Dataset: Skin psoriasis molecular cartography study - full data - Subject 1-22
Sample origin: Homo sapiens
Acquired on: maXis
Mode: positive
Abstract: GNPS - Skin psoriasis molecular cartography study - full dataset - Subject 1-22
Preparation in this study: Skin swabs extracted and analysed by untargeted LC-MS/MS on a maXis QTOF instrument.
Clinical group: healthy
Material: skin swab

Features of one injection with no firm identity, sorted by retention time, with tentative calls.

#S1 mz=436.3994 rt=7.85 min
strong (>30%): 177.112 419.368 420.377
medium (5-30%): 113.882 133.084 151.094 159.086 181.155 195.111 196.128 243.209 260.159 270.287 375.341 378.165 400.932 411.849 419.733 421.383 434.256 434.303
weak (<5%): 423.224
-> Ion formula C24H54NO5+; adduct and structure open. This scan alone may not settle the call.

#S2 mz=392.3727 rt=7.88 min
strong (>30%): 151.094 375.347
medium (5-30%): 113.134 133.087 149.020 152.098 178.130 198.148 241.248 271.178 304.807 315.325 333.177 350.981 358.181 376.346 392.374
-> Mass differences fit NH3 to 375.347. Small ions: 133.087 C6H13O3+. Formula: undetermined. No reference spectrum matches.

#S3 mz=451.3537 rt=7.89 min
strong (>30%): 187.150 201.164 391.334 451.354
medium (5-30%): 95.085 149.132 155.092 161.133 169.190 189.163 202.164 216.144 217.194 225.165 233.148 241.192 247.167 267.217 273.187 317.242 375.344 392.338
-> Ion formula C31H47O2+; adduct and structure open. This scan alone may not settle the call.

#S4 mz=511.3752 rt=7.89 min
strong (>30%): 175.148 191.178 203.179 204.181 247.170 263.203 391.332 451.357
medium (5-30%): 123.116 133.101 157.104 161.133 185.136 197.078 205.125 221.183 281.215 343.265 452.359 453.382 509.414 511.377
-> Best ion formula, uncertain: C33H51O4+. Likely class: Prenol lipids.
Peak formulas, by exact mass: 123.116 C9H15+; 133.101 C10H13+; 161.133 C12H17+; 175.148 C13H19+; 191.178 C14H23+; 203.179 C15H23+; 247.170 C16H23O2+; 343.265 C23H35O2+ (C10H16O2 lost); 451.357 C31H47O2+ (C2H4O2 lost); 511.377 C33H51O4+ (precursor)

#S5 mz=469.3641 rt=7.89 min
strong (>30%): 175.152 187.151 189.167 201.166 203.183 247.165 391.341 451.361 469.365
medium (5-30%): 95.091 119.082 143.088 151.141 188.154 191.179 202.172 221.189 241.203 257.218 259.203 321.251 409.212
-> Ion formula C31H49O3+; adduct and structure open. This scan alone may not settle the call. Much of the strong signal is not assigned to this ion.

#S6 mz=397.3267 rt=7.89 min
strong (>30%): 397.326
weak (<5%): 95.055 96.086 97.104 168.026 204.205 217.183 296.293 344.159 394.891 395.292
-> Best ion formula, uncertain: C22H46NaO4+. Another ion of the same compound would help confirm this.

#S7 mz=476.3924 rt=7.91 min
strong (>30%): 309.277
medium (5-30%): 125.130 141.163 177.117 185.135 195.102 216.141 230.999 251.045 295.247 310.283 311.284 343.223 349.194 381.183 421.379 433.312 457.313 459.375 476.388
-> Best ion formula, uncertain: C26H54NO6+. Much of the strong signal is not assigned to this ion.

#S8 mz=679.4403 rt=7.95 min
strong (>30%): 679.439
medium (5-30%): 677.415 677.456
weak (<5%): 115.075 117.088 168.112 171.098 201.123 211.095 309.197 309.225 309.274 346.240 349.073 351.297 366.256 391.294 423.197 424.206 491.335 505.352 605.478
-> Ion formula C36H64NaO10+; adduct and structure open. This scan alone may not settle the call.

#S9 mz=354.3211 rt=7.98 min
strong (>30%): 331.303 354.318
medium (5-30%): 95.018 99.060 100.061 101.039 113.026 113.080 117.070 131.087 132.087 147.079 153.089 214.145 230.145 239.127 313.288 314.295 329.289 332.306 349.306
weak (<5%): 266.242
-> Small ions: 117.070 C9H9+, 101.039 C8H5+. Formula: undetermined. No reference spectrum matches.

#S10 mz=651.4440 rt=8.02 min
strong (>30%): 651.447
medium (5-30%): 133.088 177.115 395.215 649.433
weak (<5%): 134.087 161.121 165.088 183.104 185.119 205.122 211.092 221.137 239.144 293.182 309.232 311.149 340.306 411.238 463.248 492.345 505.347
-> Best ion formula, uncertain: C35H64NaO9+. Another ion of the same compound would help confirm this.

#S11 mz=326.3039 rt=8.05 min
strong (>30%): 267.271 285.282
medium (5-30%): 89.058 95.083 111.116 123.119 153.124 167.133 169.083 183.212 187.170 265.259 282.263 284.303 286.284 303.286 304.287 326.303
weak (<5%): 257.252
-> Ion formula C20H40NO2+; adduct and structure open. This scan alone may not settle the call. Much of the strong signal is not assigned to this ion.

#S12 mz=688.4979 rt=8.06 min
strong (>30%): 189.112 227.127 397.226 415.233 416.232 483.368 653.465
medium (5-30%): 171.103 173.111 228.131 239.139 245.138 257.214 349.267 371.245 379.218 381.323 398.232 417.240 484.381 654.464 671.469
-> Ion formula C37H70NO10+; adduct and structure open. Likely class: Glycerolipids. This scan alone may not settle the call.
Peak formulas, by exact mass: 171.103 C12H13N+•; 189.112 C9H17O4+; 227.127 C12H19O4+; 245.138 C12H21O5+; 398.232 C21H34O7+•; 415.233 C21H35O8+; 483.368 C28H51O6+; 653.465 C37H65O9+ (H2O + NH3 lost); 671.469 C37H67O10+ (NH3 lost)

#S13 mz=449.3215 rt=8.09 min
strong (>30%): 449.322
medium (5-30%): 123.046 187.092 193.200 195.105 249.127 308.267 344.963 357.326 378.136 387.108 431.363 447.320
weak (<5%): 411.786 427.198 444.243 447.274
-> Best ion formula, uncertain: C25H46NaO5+. Another ion of the same compound would help confirm this.

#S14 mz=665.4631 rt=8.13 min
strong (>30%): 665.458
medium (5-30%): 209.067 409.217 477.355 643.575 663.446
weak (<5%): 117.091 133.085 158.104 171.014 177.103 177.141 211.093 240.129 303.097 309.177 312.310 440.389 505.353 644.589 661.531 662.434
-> Best ion formula, uncertain: C36H66NaO9+. Another ion of the same compound would help confirm this.

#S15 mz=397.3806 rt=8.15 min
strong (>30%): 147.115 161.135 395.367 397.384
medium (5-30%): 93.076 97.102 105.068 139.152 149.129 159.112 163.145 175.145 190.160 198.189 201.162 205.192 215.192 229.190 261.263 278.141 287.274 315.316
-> Best ion formula, uncertain: C29H49+. This scan alone may not settle the call. Much of the strong signal is not assigned to this ion.

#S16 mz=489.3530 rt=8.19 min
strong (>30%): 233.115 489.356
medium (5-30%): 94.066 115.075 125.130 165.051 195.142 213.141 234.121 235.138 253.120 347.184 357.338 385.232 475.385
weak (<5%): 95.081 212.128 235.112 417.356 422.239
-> Best ion formula, uncertain: C30H49O5+. This scan alone may not settle the call.
Peak formulas, by exact mass: 115.075 C6H11O2+; 233.115 C14H17O3+; 235.112 C17H15O+; 253.120 C17H17O2+; 347.184 C20H27O5+ (C10H22 lost); 357.338 C22H45O3+ (C8H4O2 lost); 489.356 C30H49O5+ (precursor)

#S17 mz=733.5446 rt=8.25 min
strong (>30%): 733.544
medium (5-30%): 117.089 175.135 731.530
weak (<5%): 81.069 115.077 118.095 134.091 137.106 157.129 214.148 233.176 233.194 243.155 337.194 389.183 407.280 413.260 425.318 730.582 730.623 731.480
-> Best ion formula, uncertain: C38H78NaO11+. Another ion of the same compound would help confirm this.

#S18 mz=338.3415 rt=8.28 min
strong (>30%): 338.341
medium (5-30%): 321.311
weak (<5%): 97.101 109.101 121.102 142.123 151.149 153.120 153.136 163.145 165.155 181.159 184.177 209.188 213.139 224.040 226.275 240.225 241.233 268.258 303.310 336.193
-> Ion formula C22H44NO+; adduct and structure open.

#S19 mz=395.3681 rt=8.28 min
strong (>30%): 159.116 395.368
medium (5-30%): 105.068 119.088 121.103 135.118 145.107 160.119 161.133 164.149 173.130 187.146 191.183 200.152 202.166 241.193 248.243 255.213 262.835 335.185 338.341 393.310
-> Ion formula C29H47+; adduct and structure open. This scan alone may not settle the call. Much of the strong signal is not assigned to this ion.

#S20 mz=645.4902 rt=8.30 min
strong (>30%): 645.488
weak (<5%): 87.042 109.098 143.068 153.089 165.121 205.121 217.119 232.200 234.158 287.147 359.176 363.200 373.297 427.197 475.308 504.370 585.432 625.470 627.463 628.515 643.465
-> Best ion formula, uncertain: C34H70NaO9+. Another ion of the same compound would help confirm this.

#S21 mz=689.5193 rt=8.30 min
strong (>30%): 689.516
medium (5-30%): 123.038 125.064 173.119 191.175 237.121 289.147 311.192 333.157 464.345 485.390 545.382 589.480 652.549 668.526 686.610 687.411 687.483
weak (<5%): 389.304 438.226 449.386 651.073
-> Best ion formula, uncertain: C36H74NaO10+. Another ion of the same compound would help confirm this.

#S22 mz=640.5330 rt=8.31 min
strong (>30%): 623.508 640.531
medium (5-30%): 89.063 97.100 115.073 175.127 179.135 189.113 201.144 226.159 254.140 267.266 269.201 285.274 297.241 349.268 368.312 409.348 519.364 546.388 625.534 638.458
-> Best ion formula, uncertain: C34H74NO9+. This scan alone may not settle the call.
